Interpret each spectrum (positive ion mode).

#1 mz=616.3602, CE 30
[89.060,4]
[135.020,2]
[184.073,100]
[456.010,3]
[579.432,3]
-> Candidate ion formulas, none certain: C31H55NO9P+, score 0.53. The first would be C31H54NO9P as [M+H]+. RT = 2.1 min

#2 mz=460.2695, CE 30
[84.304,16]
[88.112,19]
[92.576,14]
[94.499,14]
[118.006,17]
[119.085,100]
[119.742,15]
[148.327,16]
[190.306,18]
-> Ion formula probably C26H38NO6+. A better scan would help confirm this. The spectrum may be mixed. RT = 2.1 min.
Peak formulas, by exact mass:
- 119.085 C9H11+

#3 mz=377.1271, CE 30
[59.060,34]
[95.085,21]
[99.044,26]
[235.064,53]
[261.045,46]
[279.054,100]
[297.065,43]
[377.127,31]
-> Fragments with one fitting formula: 99.044 C5H7O2+, 95.085 C7H11+, 59.060 C2H7N2+. Candidate ion formulas, none certain: C17H21N4O4S+, score 0.19. The spectrum may be mixed. RT = 2.1 min

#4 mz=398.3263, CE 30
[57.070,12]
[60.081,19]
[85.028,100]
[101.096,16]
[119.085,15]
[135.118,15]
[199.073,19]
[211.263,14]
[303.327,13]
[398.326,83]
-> Ion formula probably C23H44NO4+. RT = 2.1 min.
Peak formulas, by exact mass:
- 57.070 C4H9+
- 60.081 C3H10N+
- 85.028 C4H5O2+
- 101.096 C6H13O+
- 119.085 C9H11+
- 398.326 C23H44NO4+ (precursor)

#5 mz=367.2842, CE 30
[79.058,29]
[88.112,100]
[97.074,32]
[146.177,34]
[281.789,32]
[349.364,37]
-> Ion formula probably C22H39O4+. This ion alone may not settle the call. Some main peaks are unassigned, so the spectrum may be mixed. The spectrum may be mixed. RT = 2.1 min

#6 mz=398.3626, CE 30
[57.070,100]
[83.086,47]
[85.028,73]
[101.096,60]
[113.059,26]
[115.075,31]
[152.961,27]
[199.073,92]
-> Ion formula probably C24H48NO3+. The spectrum may be mixed. RT = 2.2 min.
Peak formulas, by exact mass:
- 57.070 C4H9+
- 83.086 C6H11+
- 85.028 C4H5O2+
- 101.096 C6H13O+
- 113.059 C6H9O2+
- 115.075 C6H11O2+

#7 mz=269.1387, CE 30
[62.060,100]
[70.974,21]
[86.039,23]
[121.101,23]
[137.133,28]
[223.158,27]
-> Fragments with one fitting formula: 137.133 C10H17+, 121.101 C9H13+, 62.060 C2H8NO+. The spectrum may be mixed. RT = 2.2 min

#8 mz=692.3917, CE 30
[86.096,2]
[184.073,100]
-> Candidate ion formulas, none certain: C37H59NO9P+, score 0.60. The first would be C37H58NO9P as [M+H]+. RT = 2.2 min

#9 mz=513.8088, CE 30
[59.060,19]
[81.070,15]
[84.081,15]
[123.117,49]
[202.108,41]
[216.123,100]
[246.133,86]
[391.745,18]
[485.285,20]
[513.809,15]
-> Fragments with one fitting formula: 123.117 C9H15+, 84.081 C5H10N+, 81.070 C6H9+, 59.060 C2H7N2+. The spectrum may be mixed. RT = 2.4 min

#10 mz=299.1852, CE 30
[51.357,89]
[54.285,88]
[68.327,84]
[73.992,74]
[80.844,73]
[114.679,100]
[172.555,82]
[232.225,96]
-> Ion formula probably C16H27O5+. This ion alone may not settle the call. Some main peaks are unassigned, so the spectrum may be mixed. The spectrum may be mixed. RT = 2.4 min

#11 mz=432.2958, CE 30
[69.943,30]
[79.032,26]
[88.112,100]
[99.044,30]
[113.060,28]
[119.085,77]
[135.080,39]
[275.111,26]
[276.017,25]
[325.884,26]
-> Ion formula probably C22H42NO7+. A better scan would help confirm this. The spectrum may be mixed. RT = 2.4 min.
Peak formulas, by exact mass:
- 88.112 C5H14N+
- 99.044 C5H7O2+
- 113.060 C6H9O2+
- 119.085 C9H11+
- 135.080 C9H11O+
- 275.111 C12H19O7+

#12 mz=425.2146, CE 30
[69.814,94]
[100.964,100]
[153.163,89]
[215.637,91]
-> Ion formula probably C20H34NaO8+. This ion alone may not settle the call. Some main peaks are unassigned, so the spectrum may be mixed. The spectrum may be mixed. RT = 2.5 min

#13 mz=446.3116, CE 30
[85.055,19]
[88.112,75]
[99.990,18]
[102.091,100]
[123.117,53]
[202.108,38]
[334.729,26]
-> Fragments with one fitting formula: 123.117 C9H15+, 102.091 C5H12NO+, 88.112 C5H14N+. The spectrum may be mixed. RT = 2.5 min

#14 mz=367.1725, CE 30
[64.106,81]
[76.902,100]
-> Ion formula probably C17H28NaO7+. This ion alone may not settle the call. Some main peaks are unassigned, so the spectrum may be mixed. The spectrum may be mixed. RT = 2.6 min

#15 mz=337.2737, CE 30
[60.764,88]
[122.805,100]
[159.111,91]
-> Ion formula probably C21H37O3+. May be an in-source fragment. Some main peaks are unassigned, so the spectrum may be mixed. The spectrum may be mixed. RT = 2.7 min

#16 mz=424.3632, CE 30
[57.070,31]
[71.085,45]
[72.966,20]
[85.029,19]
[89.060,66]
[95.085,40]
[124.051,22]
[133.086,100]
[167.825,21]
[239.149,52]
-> [M+NH4]+ of C22H46O6; probably Laureth-5, CCCCCCCCCCCCOCCOCCOCCOCCOCCO or a near isomer. Likely class: Organooxygen compounds. RT = 2.8 min.
Possible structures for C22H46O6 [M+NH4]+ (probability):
- Laureth-5, CCCCCCCCCCCCOCCOCCOCCOCCOCCO, p=29%
- CCCCCCCCCCC(C)OCCOCCOCCOCCOCCO, p=17%
- something else, p=54%
Peak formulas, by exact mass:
- 57.070 C4H9+
- 71.085 C5H11+
- 85.029 C4H5O2+
- 95.085 C7H11+
- 124.051 C7H8O2+•
- 239.149 C10H23O6+

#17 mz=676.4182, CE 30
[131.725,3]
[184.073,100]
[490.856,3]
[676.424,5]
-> Ion formula probably C34H63NO10P+. A better scan would help confirm this. RT = 2.8 min.
Peak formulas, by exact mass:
- 184.073 C5H15NO4P+
- 676.424 C34H63NO10P+ (precursor)

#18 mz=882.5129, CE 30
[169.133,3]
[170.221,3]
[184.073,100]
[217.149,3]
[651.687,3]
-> Ion formula probably C46H77NO13P+. RT = 2.8 min.
Peak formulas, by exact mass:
- 184.073 C5H15NO4P+

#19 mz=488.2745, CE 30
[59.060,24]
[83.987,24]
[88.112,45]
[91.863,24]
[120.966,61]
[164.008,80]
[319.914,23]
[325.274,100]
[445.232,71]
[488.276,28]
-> Ion C22H44NNaO7P+, likely [M+Na]+ of C22H44NO7P; structure open. Likely class: Glycerophospholipids. A better scan would help confirm this. The spectrum may be mixed. RT = 2.8 min.
Peak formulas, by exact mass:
- 88.112 C5H14N+
- 164.008 C2H8NNaO4P+
- 325.274 C20H37O3+
- 445.232 C20H39NaO7P+ (loss of C2H5N)
- 488.276 C22H44NNaO7P+ (precursor)

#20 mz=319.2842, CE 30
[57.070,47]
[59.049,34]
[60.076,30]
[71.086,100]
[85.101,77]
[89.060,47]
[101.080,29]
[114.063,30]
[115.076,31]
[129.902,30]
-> Ion C18H39O4+, likely [M+H]+ of C18H38O4; structure open. RT = 2.9 min.
Possible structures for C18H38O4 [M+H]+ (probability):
- Triethylene Glycol Monododecyl Ether, CCCCCCCCCCCCOCCOCCOCCO, p=23%
- 1-[2-[2-(2-butoxyethoxy)ethoxy]ethoxy]octane, CCCCCCCCOCCOCCOCCOCCCC, p=3%
- something else, p=74%
Peak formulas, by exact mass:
- 57.070 C4H9+
- 59.049 C3H7O+
- 71.086 C5H11+
- 85.101 C6H13+
- 115.076 C6H11O2+

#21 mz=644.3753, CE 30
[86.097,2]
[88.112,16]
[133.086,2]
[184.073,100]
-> Fragments with one fitting formula: 88.112 C5H14N+. Candidate ion formulas, none certain: C34H55NNaO9+, score 0.08. The spectrum may be mixed. RT = 2.9 min

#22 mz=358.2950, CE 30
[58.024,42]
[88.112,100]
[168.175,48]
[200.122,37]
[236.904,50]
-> Ion formula probably C20H40NO4+. The spectrum may be mixed. RT = 3.0 min

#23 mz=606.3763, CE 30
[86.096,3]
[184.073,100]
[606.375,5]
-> A weak lead: PC 22:2;O, C30H56NO9P, [M+H]+. RT = 3.0 min.
Peak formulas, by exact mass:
- 184.073 C5H15NO4P+
- 606.375 C30H57NO9P+ (precursor)

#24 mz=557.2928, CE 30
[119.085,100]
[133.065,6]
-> Fragments with one fitting formula: 119.085 C9H11+. Candidate ion formulas, none certain: C32H45O6S+, score 0.12. RT = 3.0 min

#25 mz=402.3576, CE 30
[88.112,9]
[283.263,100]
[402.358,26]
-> Ion formula probably C23H48NO4+. A better scan would help confirm this. The spectrum may be mixed. RT = 3.0 min.
Peak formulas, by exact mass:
- 88.112 C5H14N+
- 283.263 C18H35O2+
- 402.358 C23H48NO4+ (precursor)

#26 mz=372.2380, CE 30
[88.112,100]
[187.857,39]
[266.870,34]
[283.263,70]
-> Ion formula probably C19H34NO6+. This ion alone may not settle the call. Some main peaks are unassigned, so the spectrum may be mixed. The spectrum may be mixed. RT = 3.1 min

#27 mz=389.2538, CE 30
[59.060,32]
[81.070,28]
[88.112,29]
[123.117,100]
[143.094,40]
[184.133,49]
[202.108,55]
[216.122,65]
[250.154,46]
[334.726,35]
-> Fragments with one fitting formula: 123.117 C9H15+, 88.112 C5H14N+, 81.070 C6H9+, 59.060 C2H7N2+. The spectrum may be mixed. RT = 3.1 min

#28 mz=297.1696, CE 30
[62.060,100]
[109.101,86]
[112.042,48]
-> Ion formula probably C16H25O5+. This ion alone may not settle the call. The spectrum may be mixed. RT = 3.2 min

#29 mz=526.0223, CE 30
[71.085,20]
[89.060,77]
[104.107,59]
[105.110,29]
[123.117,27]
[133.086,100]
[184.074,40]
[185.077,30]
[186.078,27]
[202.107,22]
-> Fragments with one fitting formula: 133.086 C6H13O3+, 123.117 C9H15+, 104.107 C5H14NO+, 89.060 C4H9O2+, 71.085 C5H11+. Often a marker: 133.086 (polyethylene glycol unit), 104.107 (choline), 89.060 (polyethylene glycol unit); isomers are possible. The spectrum may be mixed. RT = 3.2 min

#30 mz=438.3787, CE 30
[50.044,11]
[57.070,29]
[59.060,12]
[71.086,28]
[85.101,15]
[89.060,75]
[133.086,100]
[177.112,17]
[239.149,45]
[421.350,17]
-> Ion C23H52NO6+, likely [M+NH4]+ of C23H48O6; structure open. Likely class: Organooxygen compounds. RT = 3.2 min.
Possible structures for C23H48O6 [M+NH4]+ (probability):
- 2-[2-[2-[2-(2-tridecoxyethoxy)ethoxy]ethoxy]ethoxy]ethanol, CCCCCCCCCCCCCOCCOCCOCCOCCOCCO, p=30%
- CCCCCCCCCCCC(C)OCCOCCOCCOCCOCCO (in silico), p=7%
- something else, p=63%
Peak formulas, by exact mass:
- 57.070 C4H9+
- 71.086 C5H11+
- 85.101 C6H13+

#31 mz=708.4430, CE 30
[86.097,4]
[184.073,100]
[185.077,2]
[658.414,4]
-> Ion formula probably C35H67NO11P+. RT = 3.3 min.
Peak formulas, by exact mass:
- 184.073 C5H15NO4P+

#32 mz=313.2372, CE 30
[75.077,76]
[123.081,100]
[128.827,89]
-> Ion formula probably C18H33O4+. The spectrum may be mixed. RT = 3.3 min

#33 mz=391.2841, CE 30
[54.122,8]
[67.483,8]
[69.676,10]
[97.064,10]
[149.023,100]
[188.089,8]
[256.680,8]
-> Ion formula probably C24H39O4+. Likely class: Benzene and substituted derivatives. RT = 3.3 min.
Possible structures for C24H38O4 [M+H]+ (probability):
- Diisooctyl phthalate, CC(C)CCCCCOC(=O)c1ccccc1C(=O)OCCCCCC(C)C, p=7%
- Dioctyl Phthalate, CCCCCCCCOC(=O)c1ccccc1C(=O)OCCCCCCCC, p=5%
- something else, p=88%
Peak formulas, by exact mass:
- 97.064 C6H9O+
- 149.023 C8H5O3+

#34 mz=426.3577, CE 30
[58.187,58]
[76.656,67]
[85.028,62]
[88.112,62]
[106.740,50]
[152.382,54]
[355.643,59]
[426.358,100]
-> The ion is C25H48NO4+. A better scan would help confirm this. Some main peaks are unassigned, so the spectrum may be mixed. The spectrum may be mixed. RT = 3.3 min

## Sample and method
Acquired on: Thermo Orbitrap ID-X Tribrid
Method: positive mode lipidomics, C18
Run type: pooled QC
Run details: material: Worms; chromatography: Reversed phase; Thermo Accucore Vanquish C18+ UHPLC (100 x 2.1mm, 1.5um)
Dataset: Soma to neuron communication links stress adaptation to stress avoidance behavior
